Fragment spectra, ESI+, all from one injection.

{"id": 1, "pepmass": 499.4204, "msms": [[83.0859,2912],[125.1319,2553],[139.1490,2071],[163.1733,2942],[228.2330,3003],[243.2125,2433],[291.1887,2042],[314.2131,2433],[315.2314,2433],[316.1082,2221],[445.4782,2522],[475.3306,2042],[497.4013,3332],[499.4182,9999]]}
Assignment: By mass alone: 139.1490 C10H19+, 125.1319 C9H17+, 83.0859 C6H11+. RT = 9.3 min

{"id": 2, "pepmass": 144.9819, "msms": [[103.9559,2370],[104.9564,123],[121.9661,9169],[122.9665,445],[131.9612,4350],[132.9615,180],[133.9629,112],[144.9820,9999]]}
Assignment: Reads as inorganic or metal-containing ion. RT = 9.6 min

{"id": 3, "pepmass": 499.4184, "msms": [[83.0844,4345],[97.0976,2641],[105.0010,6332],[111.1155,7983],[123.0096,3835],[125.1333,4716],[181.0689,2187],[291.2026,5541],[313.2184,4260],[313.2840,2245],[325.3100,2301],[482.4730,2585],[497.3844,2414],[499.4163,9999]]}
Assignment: Tentative composition C30H59O3S+. RT = 9.2 min

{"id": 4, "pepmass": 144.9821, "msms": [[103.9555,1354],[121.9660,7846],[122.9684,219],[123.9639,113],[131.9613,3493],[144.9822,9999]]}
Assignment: Reads as iron adduct ion (FeC3H7NO2+). A better scan would help confirm this. RT = 9.0 min

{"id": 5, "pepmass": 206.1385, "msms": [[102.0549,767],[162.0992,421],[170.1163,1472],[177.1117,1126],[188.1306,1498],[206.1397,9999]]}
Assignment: Composition C9H20NO4+; not identified further. RT = 8.9 min.
Peaks: 206.1397 = C9H20NO4+ (precursor) | 177.1117 = C8H17O4+ (loss of CH3N) | 170.1163 = C9H16NO2+ (loss of 2 H2O) | 102.0549 = C4H8NO2+

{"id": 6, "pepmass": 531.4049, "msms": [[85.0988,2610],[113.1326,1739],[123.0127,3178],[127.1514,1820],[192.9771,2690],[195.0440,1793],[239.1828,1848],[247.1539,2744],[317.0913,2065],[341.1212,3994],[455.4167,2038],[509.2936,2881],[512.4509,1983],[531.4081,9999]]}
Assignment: Tentative composition C30H59O5S+. A better scan would help confirm this. Some main peaks are unassigned, so the spectrum may be mixed. RT = 9.2 min

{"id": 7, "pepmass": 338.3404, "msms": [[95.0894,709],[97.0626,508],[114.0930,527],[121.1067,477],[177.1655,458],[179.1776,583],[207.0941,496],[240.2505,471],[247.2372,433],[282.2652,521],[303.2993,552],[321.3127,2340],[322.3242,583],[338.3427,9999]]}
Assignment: Tentative composition C22H44NO+. RT = 9.0 min

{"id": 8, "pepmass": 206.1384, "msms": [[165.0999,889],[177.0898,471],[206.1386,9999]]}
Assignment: Tentative composition C9H20NO4+. A better scan would help confirm this. RT = 9.2 min.
Structure candidates for C9H19NO4 [M+H]+, most likely first: Dexpanthenol, CC(C)(CO)C(O)C(=O)NCCCO, p=0.26 | something else, p=0.74

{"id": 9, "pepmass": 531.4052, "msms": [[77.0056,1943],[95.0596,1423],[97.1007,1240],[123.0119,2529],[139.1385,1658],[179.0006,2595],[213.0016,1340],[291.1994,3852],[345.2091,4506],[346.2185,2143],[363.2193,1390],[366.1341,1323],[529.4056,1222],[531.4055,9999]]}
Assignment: C30H59O5S+; most likely C30H58O5S as [M+H]+. No structure assigned. A better scan would help confirm this. RT = 9.2 min.
Peaks: 531.4055 = C30H59O5S+ (precursor) | 363.2193 = C18H35O5S+ | 345.2091 = C18H33O4S+ | 291.1994 = C15H31O3S+ | 179.0006 = C5H7O5S+ | 123.0119 = C3H7O3S+ | 97.1007 = C7H13+ | 77.0056 = C2H5OS+
Structure candidates for C30H58O5S [M+H]+, most likely first: Didodecyl 3,3'-sulphinylbispropionate, CCCCCCCCCCCCOC(=O)CC[S+]([O-])CCC(=O)OCCCCCCCCCCCC, p=0.35 | CCCCCCCCCCCCOC(=O)CCSCC(O)C(=O)OCCCCCCCCCCCC, p=0.04 | CCCCCCCCCCCCOC(=O)CCSCCC(OCCCCCCCCCCCC)=[O+][O-], p=0.04 | something else, p=0.57

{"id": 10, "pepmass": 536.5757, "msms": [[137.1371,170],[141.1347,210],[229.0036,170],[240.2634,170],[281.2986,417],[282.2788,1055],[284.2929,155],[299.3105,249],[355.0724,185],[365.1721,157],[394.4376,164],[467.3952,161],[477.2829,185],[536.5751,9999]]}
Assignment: Tentative composition C36H74NO+. RT = 9.1 min

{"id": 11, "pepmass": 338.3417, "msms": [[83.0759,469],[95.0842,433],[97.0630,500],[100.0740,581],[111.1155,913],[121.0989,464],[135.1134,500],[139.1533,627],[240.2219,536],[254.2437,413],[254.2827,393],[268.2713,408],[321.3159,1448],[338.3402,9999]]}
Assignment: A weak lead: FA 22:1 amide, C22H43NO, [M+H]+. RT = 9.1 min

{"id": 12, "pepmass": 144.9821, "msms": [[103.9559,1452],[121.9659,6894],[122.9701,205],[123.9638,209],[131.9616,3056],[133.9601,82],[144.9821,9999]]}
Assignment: Reads as iron adduct ion (FeC3H7NO2+). A better scan would help confirm this. RT = 9.1 min

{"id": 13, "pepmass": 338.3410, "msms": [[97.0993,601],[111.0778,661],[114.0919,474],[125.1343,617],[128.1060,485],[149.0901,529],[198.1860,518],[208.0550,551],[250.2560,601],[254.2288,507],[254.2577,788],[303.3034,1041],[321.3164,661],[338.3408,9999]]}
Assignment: C22H44NO+; most likely C22H43NO as [M+H]+. No structure assigned. RT = 9.2 min

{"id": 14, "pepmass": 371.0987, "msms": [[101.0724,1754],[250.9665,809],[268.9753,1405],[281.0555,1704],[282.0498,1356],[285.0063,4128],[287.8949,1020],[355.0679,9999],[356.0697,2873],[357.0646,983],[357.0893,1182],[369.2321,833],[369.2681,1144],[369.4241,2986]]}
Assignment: Reads as siloxane background ion. A better scan would help confirm this. RT = 9.4 min

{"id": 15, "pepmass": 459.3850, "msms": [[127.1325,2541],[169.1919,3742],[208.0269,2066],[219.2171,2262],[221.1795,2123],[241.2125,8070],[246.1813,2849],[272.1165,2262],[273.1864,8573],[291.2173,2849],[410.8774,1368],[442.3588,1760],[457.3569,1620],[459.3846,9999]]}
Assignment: Tentative composition C27H55O3S+. A better scan would help confirm this. Some main peaks are unassigned, so the spectrum may be mixed. RT = 9.0 min

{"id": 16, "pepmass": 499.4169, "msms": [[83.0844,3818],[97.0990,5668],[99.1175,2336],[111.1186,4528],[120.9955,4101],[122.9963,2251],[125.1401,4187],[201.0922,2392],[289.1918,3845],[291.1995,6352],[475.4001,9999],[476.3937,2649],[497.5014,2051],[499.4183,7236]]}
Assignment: By mass alone: 99.1175 C7H15+, 83.0844 C6H11+. RT = 9.2 min

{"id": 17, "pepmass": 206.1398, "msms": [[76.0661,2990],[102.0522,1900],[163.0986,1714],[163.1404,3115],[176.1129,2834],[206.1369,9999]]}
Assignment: Tentative composition C9H20NO4+. A better scan would help confirm this. RT = 8.9 min

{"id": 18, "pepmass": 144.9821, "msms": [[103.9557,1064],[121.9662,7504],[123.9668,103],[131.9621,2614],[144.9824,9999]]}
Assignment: Reads as inorganic or metal-containing ion. RT = 9.1 min

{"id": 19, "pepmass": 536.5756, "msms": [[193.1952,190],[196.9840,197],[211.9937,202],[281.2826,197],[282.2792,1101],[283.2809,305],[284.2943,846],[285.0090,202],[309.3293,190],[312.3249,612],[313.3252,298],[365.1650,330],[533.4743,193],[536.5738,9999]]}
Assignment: Tentative composition C36H74NO+. RT = 9.2 min

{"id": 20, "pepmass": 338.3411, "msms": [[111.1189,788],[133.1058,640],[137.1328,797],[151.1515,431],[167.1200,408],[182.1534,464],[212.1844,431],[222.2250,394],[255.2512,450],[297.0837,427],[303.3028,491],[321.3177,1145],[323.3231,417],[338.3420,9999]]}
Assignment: Tentative composition C22H44NO+. RT = 9.0 min

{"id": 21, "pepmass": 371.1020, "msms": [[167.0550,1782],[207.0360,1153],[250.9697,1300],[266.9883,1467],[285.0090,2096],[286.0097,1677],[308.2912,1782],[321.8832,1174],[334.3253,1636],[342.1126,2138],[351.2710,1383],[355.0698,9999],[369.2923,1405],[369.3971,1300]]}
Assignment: Reads as siloxane background ion. A better scan would help confirm this. RT = 9.1 min

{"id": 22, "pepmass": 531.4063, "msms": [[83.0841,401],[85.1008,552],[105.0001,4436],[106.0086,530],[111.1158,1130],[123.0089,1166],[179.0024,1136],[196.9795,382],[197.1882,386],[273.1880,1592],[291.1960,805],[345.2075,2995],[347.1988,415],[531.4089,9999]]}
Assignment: [M+H]+ of C30H58O5S; probably CCCCCCCCCCCCOC(=O)CCSCCC(=O)OCCCCCCC(O)CCCCC or a near isomer. RT = 9.0 min.
Peaks: 531.4089 = C30H59O5S+ (precursor) | 345.2075 = C18H33O4S+ | 291.1960 = C18H27O3+ | 273.1880 = C15H29O2S+ | 111.1158 = C8H15+ | 105.0001 = C3H5O2S+ | 85.1008 = C6H13+
Structure candidates for C30H58O5S [M+H]+, most likely first: Didodecyl 3,3'-sulphinylbispropionate, CCCCCCCCCCCCOC(=O)CC[S+]([O-])CCC(=O)OCCCCCCCCCCCC, p=0.14 | CCCCCCCCCCCCOC(=O)CCSCCC(=O)OCCCCCCC(O)CCCCC, p=0.14 | CCCCCCCCCCCCOC(=O)CCSCC(O)C(=O)OCCCCCCCCCCCC, p=0.04 | CCCCCCCCCCCCOC(=O)CCSCCC(=O)OCCCCCCCCCCCCO (in silico), p=0.04 | something else, p=0.64

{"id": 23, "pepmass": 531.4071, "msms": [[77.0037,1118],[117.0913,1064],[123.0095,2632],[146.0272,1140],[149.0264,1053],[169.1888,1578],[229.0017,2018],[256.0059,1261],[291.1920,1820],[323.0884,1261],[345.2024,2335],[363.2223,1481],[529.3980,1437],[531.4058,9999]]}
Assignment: C30H59O5S+; most likely C30H58O5S as [M+H]+. No structure assigned. Some main peaks are unassigned, so the spectrum may be mixed. RT = 9.2 min

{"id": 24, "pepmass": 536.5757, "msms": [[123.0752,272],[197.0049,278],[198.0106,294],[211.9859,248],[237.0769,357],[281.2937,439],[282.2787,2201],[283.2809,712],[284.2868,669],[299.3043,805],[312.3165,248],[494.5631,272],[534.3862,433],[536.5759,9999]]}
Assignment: Tentative composition C36H74NO+. A better scan would help confirm this. RT = 9.1 min

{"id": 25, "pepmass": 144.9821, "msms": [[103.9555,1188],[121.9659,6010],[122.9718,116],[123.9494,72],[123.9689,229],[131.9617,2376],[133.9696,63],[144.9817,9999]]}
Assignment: Reads as inorganic or metal-containing ion. RT = 9.6 min

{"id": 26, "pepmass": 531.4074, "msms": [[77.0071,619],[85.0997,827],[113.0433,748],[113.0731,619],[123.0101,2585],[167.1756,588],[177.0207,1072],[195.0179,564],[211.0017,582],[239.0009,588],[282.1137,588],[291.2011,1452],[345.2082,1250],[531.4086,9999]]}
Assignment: Tentative composition C30H59O5S+. A better scan would help confirm this. RT = 9.1 min

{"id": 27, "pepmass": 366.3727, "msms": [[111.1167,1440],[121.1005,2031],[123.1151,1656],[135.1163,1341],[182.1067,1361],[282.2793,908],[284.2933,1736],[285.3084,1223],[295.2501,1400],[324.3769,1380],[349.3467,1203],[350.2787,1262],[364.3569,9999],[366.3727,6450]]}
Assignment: C24H48NO+; most likely C24H47NO as [M+H]+. No structure assigned. RT = 8.9 min

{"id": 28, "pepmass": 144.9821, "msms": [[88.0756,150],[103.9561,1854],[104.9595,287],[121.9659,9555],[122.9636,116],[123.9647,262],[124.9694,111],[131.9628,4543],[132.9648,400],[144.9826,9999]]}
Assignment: Reads as inorganic or metal-containing ion. RT = 9.6 min

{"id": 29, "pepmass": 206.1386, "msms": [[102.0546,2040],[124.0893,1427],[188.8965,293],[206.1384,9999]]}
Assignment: C9H20NO4+; most likely C9H19NO4 as [M+H]+. No structure assigned. RT = 8.8 min.
Peaks: 206.1384 = C9H20NO4+ (precursor) | 102.0546 = C4H8NO2+
Structure candidates for C9H19NO4 [M+H]+, most likely first: Dexpanthenol, CC(C)(CO)C(O)C(=O)NCCCO, p=0.14 | something else, p=0.86

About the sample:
Sample origin: Homo sapiens
Mass spectrometer: maXis
This injection: material: saliva; clinical group: severe dental caries; extract: methanol-water (4:1); method: C18 reverse phase, ESI positive, maXis; dentition stage: Mixed
Project: Children Saliva
